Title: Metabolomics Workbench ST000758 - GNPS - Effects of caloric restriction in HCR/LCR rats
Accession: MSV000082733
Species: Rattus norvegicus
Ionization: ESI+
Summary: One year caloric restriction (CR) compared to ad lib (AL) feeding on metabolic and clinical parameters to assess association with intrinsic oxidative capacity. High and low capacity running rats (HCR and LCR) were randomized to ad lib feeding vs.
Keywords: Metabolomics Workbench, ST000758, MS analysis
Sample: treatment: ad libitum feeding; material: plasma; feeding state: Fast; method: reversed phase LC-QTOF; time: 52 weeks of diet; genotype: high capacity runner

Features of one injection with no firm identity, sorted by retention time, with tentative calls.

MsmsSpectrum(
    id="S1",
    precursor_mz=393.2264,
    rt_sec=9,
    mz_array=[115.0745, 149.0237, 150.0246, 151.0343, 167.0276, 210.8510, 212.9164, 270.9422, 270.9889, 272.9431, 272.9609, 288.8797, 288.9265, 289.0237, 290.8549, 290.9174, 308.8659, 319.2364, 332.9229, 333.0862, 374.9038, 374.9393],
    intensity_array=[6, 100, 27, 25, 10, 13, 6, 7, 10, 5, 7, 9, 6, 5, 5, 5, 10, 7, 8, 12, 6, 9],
    assignment=["C6H11O2+", "C8H5O3+", "", "", "", "", "", "", "", "", "", "", "", "", "", "", "", "", "", "", "", ""]
)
Best ion formula, uncertain: C22H33O6+.

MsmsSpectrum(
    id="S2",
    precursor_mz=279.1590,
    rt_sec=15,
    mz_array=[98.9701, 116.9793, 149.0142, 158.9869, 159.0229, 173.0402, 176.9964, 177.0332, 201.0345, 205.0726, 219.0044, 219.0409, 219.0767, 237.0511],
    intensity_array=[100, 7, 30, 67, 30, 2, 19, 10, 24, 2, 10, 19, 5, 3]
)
Likely calcium adduct ion: CaC10H27N2O4+. This scan alone may not settle the call.

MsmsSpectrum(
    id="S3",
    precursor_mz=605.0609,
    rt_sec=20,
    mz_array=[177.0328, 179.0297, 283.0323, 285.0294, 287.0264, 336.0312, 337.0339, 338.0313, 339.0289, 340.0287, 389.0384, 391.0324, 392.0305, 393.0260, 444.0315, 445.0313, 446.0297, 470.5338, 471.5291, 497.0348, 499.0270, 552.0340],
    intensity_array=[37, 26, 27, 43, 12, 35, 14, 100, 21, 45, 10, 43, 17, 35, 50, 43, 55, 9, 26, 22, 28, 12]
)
Reads as inorganic or metal-containing ion. This scan alone may not settle the call.

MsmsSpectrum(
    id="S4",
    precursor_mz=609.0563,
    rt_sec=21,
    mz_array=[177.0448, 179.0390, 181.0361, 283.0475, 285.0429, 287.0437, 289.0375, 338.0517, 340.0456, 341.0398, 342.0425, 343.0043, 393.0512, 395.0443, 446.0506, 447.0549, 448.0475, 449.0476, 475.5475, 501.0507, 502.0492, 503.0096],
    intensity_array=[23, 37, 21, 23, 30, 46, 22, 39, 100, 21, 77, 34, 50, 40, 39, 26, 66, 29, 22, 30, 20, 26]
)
Reads as inorganic or metal-containing ion. This scan alone may not settle the call.

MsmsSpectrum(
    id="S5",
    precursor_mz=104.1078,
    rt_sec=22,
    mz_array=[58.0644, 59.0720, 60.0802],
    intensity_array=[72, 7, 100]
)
Small ions: 60.0802 C3H10N+, 58.0644 C3H8N+. Formula: undetermined. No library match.

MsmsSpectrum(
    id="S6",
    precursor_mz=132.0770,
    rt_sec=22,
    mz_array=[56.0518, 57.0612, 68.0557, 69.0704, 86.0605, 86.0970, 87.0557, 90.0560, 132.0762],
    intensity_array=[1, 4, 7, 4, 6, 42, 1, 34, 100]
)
Ion formula C4H10N3O2+; adduct and structure open.

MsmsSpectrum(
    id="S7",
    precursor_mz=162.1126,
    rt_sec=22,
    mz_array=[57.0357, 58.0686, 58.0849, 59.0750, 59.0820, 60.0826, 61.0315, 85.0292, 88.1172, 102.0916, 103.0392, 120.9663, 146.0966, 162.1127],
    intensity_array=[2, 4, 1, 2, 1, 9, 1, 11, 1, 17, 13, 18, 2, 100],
    assignment=["", "", "", "", "", "", "", "C4H5O2+ (C3H11NO lost)", "", "C5H12NO+ (C2H4O2 lost)", "C4H7O3+ (C3H9N lost)", "", "", "precursor"]
)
Ion formula C7H16NO3+; adduct and structure open. Class: Organonitrogen compounds.

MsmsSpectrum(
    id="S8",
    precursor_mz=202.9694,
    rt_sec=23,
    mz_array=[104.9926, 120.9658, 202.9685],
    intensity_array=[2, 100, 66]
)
Likely salt cluster ion: C2H6O6PNa2+.

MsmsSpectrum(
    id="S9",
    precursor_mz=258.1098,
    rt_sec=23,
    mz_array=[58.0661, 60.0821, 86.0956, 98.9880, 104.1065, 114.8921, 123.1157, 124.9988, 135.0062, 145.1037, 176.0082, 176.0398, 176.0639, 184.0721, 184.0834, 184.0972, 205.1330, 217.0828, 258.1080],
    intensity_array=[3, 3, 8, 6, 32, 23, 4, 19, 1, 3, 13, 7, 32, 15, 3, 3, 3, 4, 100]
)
Small ions: 104.1065 C5H14NO+, 86.0956 C5H12N+, 58.0661 C3H8N+. Possible markers: 104.1065 (choline). Formula: undetermined. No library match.

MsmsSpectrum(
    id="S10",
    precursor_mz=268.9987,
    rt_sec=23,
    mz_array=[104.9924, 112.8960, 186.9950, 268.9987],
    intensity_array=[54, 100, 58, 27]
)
Likely salt cluster ion: C6H9O6Na4+.

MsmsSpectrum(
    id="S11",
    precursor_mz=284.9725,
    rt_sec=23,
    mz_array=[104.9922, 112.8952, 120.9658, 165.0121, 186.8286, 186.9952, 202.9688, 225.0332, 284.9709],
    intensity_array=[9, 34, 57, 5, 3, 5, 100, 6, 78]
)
Reads as inorganic or metal-containing ion.

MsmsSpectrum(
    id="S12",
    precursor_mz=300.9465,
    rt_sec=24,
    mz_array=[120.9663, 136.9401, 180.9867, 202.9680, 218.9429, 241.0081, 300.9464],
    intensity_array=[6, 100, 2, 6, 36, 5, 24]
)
Reads as inorganic or metal-containing ion.

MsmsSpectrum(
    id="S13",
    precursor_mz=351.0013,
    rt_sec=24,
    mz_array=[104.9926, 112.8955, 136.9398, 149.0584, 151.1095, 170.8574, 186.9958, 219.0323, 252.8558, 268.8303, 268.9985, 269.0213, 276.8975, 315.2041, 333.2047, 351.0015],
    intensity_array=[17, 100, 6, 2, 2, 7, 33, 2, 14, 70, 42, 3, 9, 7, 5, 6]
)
Reads as inorganic or metal-containing ion.

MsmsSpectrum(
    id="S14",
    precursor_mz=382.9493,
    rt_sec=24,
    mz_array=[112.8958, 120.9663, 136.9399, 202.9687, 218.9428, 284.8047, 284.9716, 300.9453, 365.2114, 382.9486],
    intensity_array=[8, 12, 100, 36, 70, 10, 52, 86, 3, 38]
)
Reads as inorganic or metal-containing ion.

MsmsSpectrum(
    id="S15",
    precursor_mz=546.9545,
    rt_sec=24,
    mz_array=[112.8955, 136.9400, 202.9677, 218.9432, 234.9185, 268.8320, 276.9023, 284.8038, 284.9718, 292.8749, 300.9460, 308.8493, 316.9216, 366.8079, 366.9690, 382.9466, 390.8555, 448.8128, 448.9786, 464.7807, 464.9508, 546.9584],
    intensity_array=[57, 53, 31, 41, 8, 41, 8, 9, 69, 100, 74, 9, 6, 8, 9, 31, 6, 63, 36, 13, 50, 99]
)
Reads as inorganic or metal-containing ion.

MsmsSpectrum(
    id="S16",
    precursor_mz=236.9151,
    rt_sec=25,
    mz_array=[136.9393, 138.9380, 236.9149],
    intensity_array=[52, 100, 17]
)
Reads as inorganic or metal-containing ion.

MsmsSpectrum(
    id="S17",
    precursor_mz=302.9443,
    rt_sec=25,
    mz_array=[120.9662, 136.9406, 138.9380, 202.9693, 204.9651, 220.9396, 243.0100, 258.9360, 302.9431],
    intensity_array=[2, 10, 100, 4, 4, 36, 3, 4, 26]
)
Reads as inorganic or metal-containing ion.

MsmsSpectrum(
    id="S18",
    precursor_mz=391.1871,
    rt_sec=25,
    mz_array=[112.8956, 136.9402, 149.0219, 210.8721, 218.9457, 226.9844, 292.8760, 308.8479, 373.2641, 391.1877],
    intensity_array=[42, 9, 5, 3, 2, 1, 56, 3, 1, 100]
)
Best ion formula, uncertain: C20H32KO5+. This ion alone may not settle the call.

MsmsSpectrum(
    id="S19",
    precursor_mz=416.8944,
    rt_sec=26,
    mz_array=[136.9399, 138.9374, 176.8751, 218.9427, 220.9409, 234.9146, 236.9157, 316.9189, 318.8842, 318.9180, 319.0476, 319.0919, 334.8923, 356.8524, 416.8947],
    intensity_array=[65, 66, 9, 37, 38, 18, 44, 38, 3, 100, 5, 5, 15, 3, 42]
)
Reads as inorganic or metal-containing ion.

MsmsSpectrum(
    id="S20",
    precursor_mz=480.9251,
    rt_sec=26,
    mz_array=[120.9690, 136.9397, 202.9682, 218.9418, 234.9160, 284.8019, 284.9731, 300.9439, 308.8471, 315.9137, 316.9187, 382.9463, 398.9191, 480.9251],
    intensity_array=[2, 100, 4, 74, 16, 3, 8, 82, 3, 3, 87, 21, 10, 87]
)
Reads as inorganic or metal-containing ion.

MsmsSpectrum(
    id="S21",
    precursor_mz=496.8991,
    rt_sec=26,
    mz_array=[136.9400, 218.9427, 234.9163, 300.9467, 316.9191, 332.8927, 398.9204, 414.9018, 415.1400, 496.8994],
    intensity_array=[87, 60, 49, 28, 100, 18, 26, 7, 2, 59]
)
Reads as inorganic or metal-containing ion.

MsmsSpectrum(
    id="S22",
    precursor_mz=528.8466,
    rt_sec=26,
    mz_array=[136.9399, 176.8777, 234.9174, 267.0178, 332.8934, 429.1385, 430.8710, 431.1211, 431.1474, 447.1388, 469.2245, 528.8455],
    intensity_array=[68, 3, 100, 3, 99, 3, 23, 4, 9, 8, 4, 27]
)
Reads as inorganic or metal-containing ion.
